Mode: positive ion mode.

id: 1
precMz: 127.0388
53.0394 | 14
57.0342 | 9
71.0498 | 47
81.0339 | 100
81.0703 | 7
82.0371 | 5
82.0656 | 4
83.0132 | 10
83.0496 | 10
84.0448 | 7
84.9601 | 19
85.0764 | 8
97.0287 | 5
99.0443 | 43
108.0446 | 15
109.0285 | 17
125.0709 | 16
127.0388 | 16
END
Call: By mass alone: 109.0285 C6H5O2+, 99.0443 C5H7O2+, 83.0496 C5H7O+, 83.0132 C4H3O2+, 81.0339 C5H5O+, 71.0498 C4H7O+, 57.0342 C3H5O+. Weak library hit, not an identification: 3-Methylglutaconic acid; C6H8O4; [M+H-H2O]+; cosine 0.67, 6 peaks. Retention time: 3.1 min.

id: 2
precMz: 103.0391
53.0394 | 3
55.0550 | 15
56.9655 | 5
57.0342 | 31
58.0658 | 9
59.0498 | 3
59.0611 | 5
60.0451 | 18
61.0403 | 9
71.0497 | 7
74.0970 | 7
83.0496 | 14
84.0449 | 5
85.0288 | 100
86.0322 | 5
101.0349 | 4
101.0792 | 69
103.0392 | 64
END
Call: By mass alone: 85.0288 C4H5O2+, 71.0497 C4H7O+, 57.0342 C3H5O+. Retention time: 3.1 min.

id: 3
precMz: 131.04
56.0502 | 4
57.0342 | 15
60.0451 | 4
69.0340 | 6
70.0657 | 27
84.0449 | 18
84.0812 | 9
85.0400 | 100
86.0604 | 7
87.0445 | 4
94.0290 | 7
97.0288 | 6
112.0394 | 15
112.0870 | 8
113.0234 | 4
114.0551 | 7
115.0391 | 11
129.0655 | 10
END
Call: By mass alone: 86.0604 C4H8NO+, 84.0449 C4H6NO+, 70.0657 C4H8N+, 69.0340 C4H5O+, 57.0342 C3H5O+. Possible markers: 84.0449 (glutamate or glutamine fragment), 70.0657 (proline immonium). Retention time: 3.1 min.

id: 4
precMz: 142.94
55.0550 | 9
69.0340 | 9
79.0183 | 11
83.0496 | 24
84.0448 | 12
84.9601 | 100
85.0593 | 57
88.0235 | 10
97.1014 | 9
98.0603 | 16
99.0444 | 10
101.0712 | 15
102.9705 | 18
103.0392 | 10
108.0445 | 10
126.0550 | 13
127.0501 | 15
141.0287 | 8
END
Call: No annotation. Retention time: 3.1 min.

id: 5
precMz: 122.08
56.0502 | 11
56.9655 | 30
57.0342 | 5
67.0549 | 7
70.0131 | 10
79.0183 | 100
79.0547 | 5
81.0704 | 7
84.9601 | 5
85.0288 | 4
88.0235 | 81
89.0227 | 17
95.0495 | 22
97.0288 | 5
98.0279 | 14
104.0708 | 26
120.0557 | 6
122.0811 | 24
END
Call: By mass alone: 104.0708 C4H10NO2+. Retention time: 3.2 min.

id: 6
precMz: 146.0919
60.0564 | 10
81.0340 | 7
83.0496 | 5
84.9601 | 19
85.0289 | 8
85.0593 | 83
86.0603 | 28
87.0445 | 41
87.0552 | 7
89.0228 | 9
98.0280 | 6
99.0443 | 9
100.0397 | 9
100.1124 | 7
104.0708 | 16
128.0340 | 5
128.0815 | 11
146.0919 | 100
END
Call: By mass alone: 104.0708 C4H10NO2+, 100.0397 C4H6NO2+, 99.0443 C5H7O2+, 87.0552 C3H7N2O+, 87.0445 C4H7O2+, 85.0289 C4H5O2+. Retention time: 3.2 min.

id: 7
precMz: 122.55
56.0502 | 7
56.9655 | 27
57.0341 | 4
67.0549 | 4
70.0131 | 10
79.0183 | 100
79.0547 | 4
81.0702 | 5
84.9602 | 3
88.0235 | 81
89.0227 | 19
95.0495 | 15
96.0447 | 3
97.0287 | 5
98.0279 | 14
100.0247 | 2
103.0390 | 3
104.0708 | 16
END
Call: No confident match or formula. Retention time: 3.2 min.

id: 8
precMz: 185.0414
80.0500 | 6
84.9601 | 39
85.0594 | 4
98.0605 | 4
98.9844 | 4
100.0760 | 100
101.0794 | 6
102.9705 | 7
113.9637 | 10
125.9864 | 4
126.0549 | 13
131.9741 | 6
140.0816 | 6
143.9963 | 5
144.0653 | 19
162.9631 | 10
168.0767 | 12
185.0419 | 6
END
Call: No annotation. Retention time: 3.2 min.

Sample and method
Organism or sample type: Nostoc punctiforme
Mass spectrometer: Q Exactive
Study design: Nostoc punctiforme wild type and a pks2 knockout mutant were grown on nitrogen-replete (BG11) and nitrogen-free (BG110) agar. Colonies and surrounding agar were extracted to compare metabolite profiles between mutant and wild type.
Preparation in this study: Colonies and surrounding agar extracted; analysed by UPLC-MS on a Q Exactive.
Sample metadata: medium: BG110 agar (no nitrogen); strain: ATCC 29133 (PCC 73102); genotype: pks2 knockout; extract: colony and surrounding agar
Dataset: Nostoc punctiforme ATCC 29133
MassIVE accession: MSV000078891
